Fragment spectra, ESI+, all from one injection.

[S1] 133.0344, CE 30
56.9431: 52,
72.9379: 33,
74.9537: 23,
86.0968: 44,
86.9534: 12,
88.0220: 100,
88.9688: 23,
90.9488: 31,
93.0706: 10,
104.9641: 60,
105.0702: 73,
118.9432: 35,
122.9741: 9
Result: No confident formula. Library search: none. Eluted at 425 s.

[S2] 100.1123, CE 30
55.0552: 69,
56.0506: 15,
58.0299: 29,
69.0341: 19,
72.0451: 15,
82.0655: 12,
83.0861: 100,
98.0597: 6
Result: Mass differences fit NH3 to 83.0861, C2H7N to 55.0552. By mass alone: 83.0861 C6H11+. No confident formula. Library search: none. Eluted at 445 s.

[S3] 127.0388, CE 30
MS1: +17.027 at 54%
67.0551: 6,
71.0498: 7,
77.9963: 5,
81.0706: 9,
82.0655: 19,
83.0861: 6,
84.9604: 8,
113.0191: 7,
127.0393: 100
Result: Best ion formula, uncertain: C6H7O3+. Eluted at 457 s.

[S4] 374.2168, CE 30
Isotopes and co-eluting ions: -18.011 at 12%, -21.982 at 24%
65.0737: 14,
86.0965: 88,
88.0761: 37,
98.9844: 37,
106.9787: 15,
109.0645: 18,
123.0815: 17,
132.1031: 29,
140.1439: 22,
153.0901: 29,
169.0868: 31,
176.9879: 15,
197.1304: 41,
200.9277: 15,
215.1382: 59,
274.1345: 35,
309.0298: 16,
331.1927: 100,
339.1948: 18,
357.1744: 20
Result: By mass alone: 169.0868 C9H13O3+, 140.1439 C9H18N+, 88.0761 C4H10NO+, 86.0965 C5H12N+. Possible markers: 86.0965 (leucine or isoleucine immonium). No confident formula. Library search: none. Eluted at 487 s.

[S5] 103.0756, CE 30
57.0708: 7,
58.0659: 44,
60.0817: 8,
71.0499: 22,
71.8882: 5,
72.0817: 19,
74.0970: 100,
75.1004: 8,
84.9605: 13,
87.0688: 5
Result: Best ion formula, uncertain: C5H11O2+. Eluted at 489 s.

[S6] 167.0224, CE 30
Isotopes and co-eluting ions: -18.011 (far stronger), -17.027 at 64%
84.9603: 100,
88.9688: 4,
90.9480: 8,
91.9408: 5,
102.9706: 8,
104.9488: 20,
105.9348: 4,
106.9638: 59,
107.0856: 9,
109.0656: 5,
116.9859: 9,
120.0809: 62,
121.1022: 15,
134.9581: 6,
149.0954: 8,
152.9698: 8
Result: Likely inorganic or metal-containing ion. (p = 0.80). Eluted at 489 s.

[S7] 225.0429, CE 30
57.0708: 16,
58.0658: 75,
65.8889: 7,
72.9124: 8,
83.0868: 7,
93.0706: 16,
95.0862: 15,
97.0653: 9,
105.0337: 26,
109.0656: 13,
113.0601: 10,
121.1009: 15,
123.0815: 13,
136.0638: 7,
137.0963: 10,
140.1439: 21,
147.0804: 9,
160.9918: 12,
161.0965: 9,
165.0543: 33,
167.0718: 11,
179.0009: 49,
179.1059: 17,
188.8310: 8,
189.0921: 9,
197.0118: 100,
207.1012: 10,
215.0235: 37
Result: Mass differences fit C2H4 to 197.0118, C2H6O to 179.0009. By mass alone: 113.0601 C6H9O2+, 109.0656 C7H9O+, 97.0653 C6H9O+, 93.0706 C7H9+. No confident formula. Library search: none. Eluted at 536 s.

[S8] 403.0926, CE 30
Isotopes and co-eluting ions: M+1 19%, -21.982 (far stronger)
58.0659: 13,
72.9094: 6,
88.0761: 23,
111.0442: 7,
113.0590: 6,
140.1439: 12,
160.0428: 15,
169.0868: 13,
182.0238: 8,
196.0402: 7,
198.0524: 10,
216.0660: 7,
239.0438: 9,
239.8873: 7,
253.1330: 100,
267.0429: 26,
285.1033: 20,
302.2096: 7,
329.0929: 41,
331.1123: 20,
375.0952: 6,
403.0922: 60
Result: By mass alone: 169.0868 C9H13O3+, 140.1439 C9H18N+, 111.0442 C6H7O2+, 88.0761 C4H10NO+. No confident formula. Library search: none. Eluted at 555 s.

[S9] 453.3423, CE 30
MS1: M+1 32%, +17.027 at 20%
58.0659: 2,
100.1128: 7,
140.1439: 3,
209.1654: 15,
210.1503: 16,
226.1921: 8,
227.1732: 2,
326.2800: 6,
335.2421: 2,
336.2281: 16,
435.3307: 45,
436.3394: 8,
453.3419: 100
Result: By mass alone: 140.1439 C9H18N+, 100.1128 C6H14N+. No confident formula. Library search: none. Eluted at 556 s.

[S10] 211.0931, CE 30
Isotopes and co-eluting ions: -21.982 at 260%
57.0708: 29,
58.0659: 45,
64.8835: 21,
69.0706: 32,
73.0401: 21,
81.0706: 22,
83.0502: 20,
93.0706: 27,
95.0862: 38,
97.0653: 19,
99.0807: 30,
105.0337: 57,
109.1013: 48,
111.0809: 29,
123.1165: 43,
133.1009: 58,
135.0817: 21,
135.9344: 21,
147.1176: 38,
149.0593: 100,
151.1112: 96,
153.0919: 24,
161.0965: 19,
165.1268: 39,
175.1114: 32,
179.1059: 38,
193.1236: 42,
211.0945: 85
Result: By mass alone: 111.0809 C7H11O+, 109.1013 C8H13+, 99.0807 C6H11O+, 97.0653 C6H9O+, 95.0862 C7H11+, 81.0706 C6H9+, 73.0401 C2H5N2O+, 69.0706 C5H9+. No confident formula. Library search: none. Eluted at 596 s.

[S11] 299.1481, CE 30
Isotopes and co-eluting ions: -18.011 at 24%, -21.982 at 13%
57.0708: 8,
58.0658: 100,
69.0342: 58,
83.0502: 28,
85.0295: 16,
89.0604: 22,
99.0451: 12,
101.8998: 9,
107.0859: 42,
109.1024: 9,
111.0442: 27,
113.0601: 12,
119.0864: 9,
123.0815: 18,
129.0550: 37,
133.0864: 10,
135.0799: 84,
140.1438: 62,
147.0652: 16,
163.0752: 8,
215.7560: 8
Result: Best ion formula, uncertain: C15H23O6+. The call may need more than this one scan. (p = 0.64). Eluted at 602 s.
Peaks: 57.0708 = C4H9+ | 69.0342 = C4H5O+ | 83.0502 = C5H7O+ | 85.0295 = C4H5O2+ | 89.0604 = C4H9O2+ | 99.0451 = C5H7O2+ | 107.0859 = C8H11+ | 109.1024 = C8H13+ | 111.0442 = C6H7O2+ | 113.0601 = C6H9O2+ | 119.0864 = C9H11+ | 123.0815 = C8H11O+ | 129.0550 = C6H9O3+ | 133.0864 = C6H13O3+ | 135.0799 = C9H11O+ | 147.0652 = C6H11O4+ | 163.0752 = C10H11O2+

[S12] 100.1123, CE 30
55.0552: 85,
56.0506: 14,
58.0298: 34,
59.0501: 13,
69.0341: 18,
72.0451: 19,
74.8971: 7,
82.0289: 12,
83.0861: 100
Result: Mass differences fit NH3 to 83.0861, C2H7N to 55.0552. By mass alone: 83.0861 C6H11+. No confident formula. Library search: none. Eluted at 627 s.

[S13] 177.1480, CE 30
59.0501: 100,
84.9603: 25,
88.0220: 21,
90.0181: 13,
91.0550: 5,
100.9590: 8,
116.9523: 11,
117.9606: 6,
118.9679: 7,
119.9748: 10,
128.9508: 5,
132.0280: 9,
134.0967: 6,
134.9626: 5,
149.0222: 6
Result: Best ion formula, uncertain: C9H21O3+. (p = 0.59). Eluted at 627 s.
Peaks: 59.0501 = C3H7O+

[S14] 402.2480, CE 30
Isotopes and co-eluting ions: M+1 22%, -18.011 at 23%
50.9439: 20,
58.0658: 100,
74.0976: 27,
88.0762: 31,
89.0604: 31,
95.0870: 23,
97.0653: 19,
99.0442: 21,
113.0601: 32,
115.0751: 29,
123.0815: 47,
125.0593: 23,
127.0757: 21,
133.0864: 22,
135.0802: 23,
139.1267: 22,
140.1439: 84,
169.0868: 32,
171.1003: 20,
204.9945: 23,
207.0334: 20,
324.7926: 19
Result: By mass alone: 169.0868 C9H13O3+, 140.1439 C9H18N+, 133.0864 C6H13O3+, 127.0757 C7H11O2+, 113.0601 C6H9O2+, 99.0442 C5H7O2+, 97.0653 C6H9O+, 89.0604 C4H9O2+, 88.0762 C4H10NO+, 58.0658 C3H8N+. Possible markers: 133.0864 (polyethylene glycol unit), 89.0604 (polyethylene glycol unit). No confident formula. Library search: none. Eluted at 634 s.

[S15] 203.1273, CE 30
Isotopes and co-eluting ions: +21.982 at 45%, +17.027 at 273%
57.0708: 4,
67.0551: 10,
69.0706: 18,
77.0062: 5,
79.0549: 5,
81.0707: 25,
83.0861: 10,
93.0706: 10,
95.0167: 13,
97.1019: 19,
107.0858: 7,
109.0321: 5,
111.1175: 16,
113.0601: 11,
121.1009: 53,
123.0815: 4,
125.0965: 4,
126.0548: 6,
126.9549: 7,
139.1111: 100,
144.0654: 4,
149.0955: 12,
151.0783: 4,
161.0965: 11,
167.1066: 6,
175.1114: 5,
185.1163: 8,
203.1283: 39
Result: Likely formula C10H18O4 ([M+H]+, ion C10H19O4+). (p = 0.96). Eluted at 675 s.
Candidates for C10H18O4 [M+H]+, with the chance of each: Sebacic acid, O=C(O)CCCCCCCCC(=O)O 0.11 | something else 0.89
Peaks: 57.0708 = C4H9+ | 67.0551 = C5H7+ | 69.0706 = C5H9+ | 79.0549 = C6H7+ | 81.0707 = C6H9+ | 83.0861 = C6H11+ | 93.0706 = C7H9+ | 97.1019 = C7H13+ | 107.0858 = C8H11+ (C2H8O4 lost) | 111.1175 = C8H15+ (C2H4O4 lost) | 113.0601 = C6H9O2+ (C4H10O2 lost) | 121.1009 = C9H13+ (CH6O4 lost) | 123.0815 = C8H11O+ (C2H8O3 lost) | 125.0965 = C8H13O+ (C2H6O3 lost) | 167.1066 = C10H15O2+ (2 H2O lost) | 203.1283 = precursor

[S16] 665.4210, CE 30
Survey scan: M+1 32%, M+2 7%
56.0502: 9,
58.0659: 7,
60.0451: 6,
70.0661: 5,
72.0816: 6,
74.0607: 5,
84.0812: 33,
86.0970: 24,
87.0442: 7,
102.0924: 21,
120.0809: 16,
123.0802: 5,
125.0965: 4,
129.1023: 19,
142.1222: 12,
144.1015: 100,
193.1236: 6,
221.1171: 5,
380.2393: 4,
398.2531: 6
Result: By mass alone: 129.1023 C6H13N2O+, 120.0809 C8H10N+, 87.0442 C4H7O2+, 86.0970 C5H12N+, 84.0812 C5H10N+, 60.0451 C2H6NO+, 56.0502 C3H6N+. Possible markers: 120.0809 (phenylalanine immonium), 86.0970 (leucine or isoleucine immonium), 84.0812 (lysine or pipecolate immonium). No confident formula. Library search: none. Eluted at 677 s.

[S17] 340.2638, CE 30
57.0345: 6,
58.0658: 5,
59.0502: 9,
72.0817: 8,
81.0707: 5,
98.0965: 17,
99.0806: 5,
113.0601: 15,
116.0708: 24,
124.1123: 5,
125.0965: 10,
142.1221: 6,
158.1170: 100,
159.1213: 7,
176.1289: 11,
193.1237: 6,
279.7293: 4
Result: By mass alone: 125.0965 C8H13O+, 116.0708 C5H10NO2+, 113.0601 C6H9O2+, 99.0806 C6H11O+, 98.0965 C6H12N+. No confident formula. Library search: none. Eluted at 682 s.

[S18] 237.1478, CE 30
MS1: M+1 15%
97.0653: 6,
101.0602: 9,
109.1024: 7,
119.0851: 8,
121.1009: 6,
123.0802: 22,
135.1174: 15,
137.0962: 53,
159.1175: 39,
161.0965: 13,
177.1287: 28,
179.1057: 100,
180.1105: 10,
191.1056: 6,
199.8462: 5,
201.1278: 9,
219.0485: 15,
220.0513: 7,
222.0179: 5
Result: Likely formula C14H20O3 ([M+H]+, ion C14H21O3+). (p = 0.79). Eluted at 688 s.
Candidates for C14H20O3 [M+H]+, with the chance of each: CC(=O)C=C(C)C12OOC(C=C1C)CC2(C)C 0.47 | CC(=O)C=C(C)C12OC1(C)C1OC1CC2(C)C 0.12 | 4-[5-(4-oxopentan-2-yl)furan-2-yl]pentan-2-one, CC(=O)CC(C)c1ccc(C(C)CC(C)=O)o1 0.10 | something else 0.31
Peaks: 97.0653 = C6H9O+ | 101.0602 = C5H9O2+ | 109.1024 = C8H13+ | 119.0851 = C9H11+ | 121.1009 = C9H13+ | 123.0802 = C8H11O+ | 135.1174 = C10H15+ | 137.0962 = C9H13O+ | 159.1175 = C12H15+ (C2H6O3 lost) | 161.0965 = C11H13O+ (C3H8O2 lost) | 177.1287 = C12H17O+ (C2H4O2 lost) | 201.1278 = C14H17O+ (2 H2O lost)

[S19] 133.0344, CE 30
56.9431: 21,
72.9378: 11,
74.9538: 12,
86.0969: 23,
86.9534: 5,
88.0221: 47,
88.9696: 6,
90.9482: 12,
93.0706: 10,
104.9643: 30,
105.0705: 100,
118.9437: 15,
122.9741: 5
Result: No confident formula. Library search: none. Eluted at 725 s.

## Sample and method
Source: Homo sapiens
Mass spectrometer: Agilent 6545 QTOF
Strain: MDA-MB-231
Extract: 80% methanol
Material: breast cancer cells
Genotype: KDM2B knockdown (shKDM2B)
Sample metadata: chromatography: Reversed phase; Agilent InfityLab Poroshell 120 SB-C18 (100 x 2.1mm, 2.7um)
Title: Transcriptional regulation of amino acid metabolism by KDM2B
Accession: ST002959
